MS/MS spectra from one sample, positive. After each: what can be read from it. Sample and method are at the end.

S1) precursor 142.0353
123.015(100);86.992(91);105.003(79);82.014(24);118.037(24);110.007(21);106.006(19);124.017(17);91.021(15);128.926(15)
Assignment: Neutral losses: C2H4O2 to 82.014. Elutes at 23 s.

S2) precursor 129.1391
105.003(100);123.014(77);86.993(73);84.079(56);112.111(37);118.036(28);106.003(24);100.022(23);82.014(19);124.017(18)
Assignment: Best ion formula, uncertain: C7H17N2+. Much of the strong signal is not assigned to this ion. Elutes at 27 s.

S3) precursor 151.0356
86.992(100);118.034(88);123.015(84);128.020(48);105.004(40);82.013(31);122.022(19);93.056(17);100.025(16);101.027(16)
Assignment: Likely magnesium adduct ion: MgC5H7N2O2+. Elutes at 52 s.

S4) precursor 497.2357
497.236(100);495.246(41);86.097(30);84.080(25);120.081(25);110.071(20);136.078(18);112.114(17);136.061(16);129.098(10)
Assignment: By mass alone: 112.114 C7H14N+, 86.097 C5H12N+, 84.080 C5H10N+. Elutes at 137 s.

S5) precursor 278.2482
81.071(100) <C6H9+ (C12H23NO lost)>;93.070(90) <C7H9+ (C11H23NO lost)>;79.054(71) <C6H7+ (C12H25NO lost)>;91.055(53) <C7H7+ (C11H25NO lost)>;95.086(35) <C7H11+ (C11H21NO lost)>;105.070(35) <C8H9+ (C10H23NO lost)>;104.060(28);82.074(27);131.085(26) <C10H11+ (C8H21NO lost)>;119.087(23) <C9H11+ (C9H21NO lost)>
Assignment: Best ion formula, uncertain: C18H32NO+. Elutes at 157 s.

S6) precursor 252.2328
81.070(100) <C6H9+ (C10H21NO lost)>;91.054(60) <C7H7+ (C9H23NO lost)>;79.054(42) <C6H7+ (C10H23NO lost)>;235.206(40) <C16H27O+ (NH3 lost)>;95.087(35) <C7H11+ (C9H19NO lost)>;96.088(35);105.072(32);109.100(31) <C8H13+ (C8H17NO lost)>;119.085(24) <C9H11+ (C7H19NO lost)>;123.082(24) <C8H11O+ (C8H19N lost)>
Assignment: Best ion formula, uncertain: C16H30NO+. Elutes at 160 s.

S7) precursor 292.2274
79.054(100) <C6H7+>;95.049(78) <C6H7O+ (C12H23NO lost)>;91.055(65) <C7H7+>;95.086(39) <C7H11+ (C11H19NO2 lost)>;81.032(37) <C5H5O+>;93.072(34) <C7H9+ (C11H21NO2 lost)>;107.050(30) <C7H7O+ (C11H23NO lost)>;179.143(29) <C12H19O+ (C6H11NO lost)>;81.069(27) <C6H9+>;292.223(27)
Assignment: Ion C18H30NO2+, likely [M+H]+ of C18H29NO2; structure open. Elutes at 163 s.

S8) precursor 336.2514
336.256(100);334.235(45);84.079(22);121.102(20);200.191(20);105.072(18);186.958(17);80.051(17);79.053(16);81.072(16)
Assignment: By mass alone: 121.102 C9H13+, 81.072 C6H9+. Elutes at 165 s.

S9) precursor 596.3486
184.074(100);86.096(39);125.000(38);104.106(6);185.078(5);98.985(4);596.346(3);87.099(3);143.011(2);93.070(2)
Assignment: By mass alone: 104.106 C5H14NO+, 86.096 C5H12N+. Elutes at 180 s.

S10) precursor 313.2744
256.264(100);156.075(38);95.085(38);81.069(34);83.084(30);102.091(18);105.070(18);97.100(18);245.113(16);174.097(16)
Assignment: Best ion formula, uncertain: C19H37O3+. May be an in-source fragment. Much of the strong signal is not assigned to this ion. Elutes at 219 s.

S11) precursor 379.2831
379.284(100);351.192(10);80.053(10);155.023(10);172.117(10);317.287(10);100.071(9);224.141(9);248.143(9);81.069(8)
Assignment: The ion is C21H40NaO4+. This ion alone may not settle the call. Elutes at 229 s.

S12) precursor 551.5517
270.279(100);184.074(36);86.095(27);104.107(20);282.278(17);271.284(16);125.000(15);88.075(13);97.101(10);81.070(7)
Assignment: By mass alone: 104.107 C5H14NO+, 97.101 C7H13+, 88.075 C4H10NO+, 86.095 C5H12N+. Tentative formulas, best first: C35H71N2O2+, score 0.16. Elutes at 231 s.

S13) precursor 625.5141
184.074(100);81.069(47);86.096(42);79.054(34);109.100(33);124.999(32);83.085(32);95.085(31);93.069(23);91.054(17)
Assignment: By mass alone: 86.096 C5H12N+, 83.085 C6H11+. Elutes at 237 s.

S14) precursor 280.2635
83.085(100) <C6H11+ (C12H23NO lost)>;81.070(81) <C6H9+ (C12H25NO lost)>;79.054(76) <C6H7+>;265.254(57);93.071(48) <C7H9+ (C11H25NO lost)>;88.076(41) <C4H10NO+ (C14H24 lost)>;107.081(36);95.085(29) <C7H11+ (C11H23NO lost)>;170.153(28) <C10H20NO+ (C8H14 lost)>;247.243(27)
Assignment: A weak lead: FA 18:2 amide, C18H33NO, [M+H]+. Elutes at 245 s.

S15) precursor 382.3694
144.140(100) <C8H18NO+>;382.373(74);109.100(52) <C8H13+>;95.085(45) <C7H11+>;86.098(29);126.132(26);81.070(24) <C6H9+>;184.074(24);264.266(24) <C18H34N+ (C6H14O2 lost)>;171.018(19)
Assignment: Best ion formula, uncertain: C24H48NO2+. Elutes at 261 s.

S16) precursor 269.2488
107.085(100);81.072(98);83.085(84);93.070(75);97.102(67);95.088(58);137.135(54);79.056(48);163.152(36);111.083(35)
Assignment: The ion is C17H33O2+. Much of the strong signal is not assigned to this ion. Elutes at 272 s.

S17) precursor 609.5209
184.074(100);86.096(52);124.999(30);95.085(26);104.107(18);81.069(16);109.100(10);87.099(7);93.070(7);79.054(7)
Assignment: By mass alone: 104.107 C5H14NO+, 86.096 C5H12N+. Elutes at 274 s.

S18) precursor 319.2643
79.053(100) <C6H7+>;81.070(48) <C6H9+>;91.053(45) <C7H7+>;94.075(42);95.086(42) <C7H11+>;145.102(40) <C11H13+ (C10H22O2 lost)>;133.102(39) <C10H13+ (C11H22O2 lost)>;147.114(33);105.070(31) <C8H9+>;105.044(31)
Assignment: Best ion formula, uncertain: C21H35O2+. Elutes at 275 s.
Structure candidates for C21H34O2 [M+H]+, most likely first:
  CCC12CCC(=O)CC1CCC1C3CCC(OC)C3(C)CCC12 0.14
  3alpha-hydroxy-5alpha-pregnan-20-one, CC(=O)C1CCC2C3CCC4CC(O)CCC4(C)C3CCC12C 0.13
  Methasterone, CC1CC2(C)C(CCC3C2CCC2(C)C3CCC2(C)O)CC1=O 0.05
  COC1(C)CCC2C3CCC4CC(=O)CCC4(C)C3CCC21C 0.05
  other 0.63

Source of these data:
Source: Mus musculus
Mass spectrometer: maXis
Health: uninfected control
Material: heart tissue
Study: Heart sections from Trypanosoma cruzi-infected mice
